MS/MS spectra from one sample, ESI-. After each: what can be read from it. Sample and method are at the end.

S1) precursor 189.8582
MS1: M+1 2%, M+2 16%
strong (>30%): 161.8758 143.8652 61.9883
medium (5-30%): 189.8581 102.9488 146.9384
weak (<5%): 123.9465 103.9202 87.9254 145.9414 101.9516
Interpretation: Reads as inorganic or metal-containing ion. RT = 342 s Energy setting: 57.

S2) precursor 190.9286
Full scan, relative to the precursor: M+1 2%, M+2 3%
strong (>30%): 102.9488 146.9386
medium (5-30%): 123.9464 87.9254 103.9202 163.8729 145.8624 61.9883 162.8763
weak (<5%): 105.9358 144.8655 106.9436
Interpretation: Reads as inorganic or metal-containing ion. RT = 343 s Energy setting: 57.

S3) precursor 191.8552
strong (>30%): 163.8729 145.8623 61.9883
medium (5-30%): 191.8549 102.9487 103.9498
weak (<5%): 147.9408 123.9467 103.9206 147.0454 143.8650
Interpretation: Reads as inorganic or metal-containing ion. RT = 343 s Energy setting: 57.

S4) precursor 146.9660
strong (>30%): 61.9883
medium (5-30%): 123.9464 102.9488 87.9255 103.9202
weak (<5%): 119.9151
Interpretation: Reads as inorganic or metal-containing ion. This scan alone may not settle the call. RT = 343 s Energy setting: 57.

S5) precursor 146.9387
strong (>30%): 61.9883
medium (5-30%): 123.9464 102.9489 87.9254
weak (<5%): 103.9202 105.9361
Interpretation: Reads as inorganic or metal-containing ion. The spectrum may be mixed. RT = 343 s Energy setting: 57.

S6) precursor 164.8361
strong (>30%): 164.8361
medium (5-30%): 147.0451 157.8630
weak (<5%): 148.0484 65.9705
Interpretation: Reads as inorganic or metal-containing ion. This scan alone may not settle the call. RT = 344 s Energy setting: 57.

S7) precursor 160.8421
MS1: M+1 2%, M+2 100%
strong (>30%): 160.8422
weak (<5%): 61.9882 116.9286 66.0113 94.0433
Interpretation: Reads as inorganic or metal-containing ion. This scan alone may not settle the call. RT = 344 s Energy setting: 57.

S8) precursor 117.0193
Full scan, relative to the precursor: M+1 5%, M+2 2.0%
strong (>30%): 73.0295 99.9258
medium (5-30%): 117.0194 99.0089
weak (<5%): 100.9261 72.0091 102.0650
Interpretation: [M-H]- of C4H6O4, probably Succinic acid, O=C(O)CCC(=O)O. RT = 344 s Energy setting: 57.
Fragment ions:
- 73.0295 C3H5O2- (loss of CO2)
- 99.0089 C4H3O3- (loss of H2O)
- 117.0194 C4H5O4- (precursor)
Candidates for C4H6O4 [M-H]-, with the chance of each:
- Succinic acid, O=C(O)CCC(=O)O 75%
- something else 25%

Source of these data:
Study organism: Eggerthella lenta
Mass spectrometer: Thermo Q Exactive HF hybrid Orbitrap
Sample: sample: R_c_TP3i_2; time: 44; strain: c
Title: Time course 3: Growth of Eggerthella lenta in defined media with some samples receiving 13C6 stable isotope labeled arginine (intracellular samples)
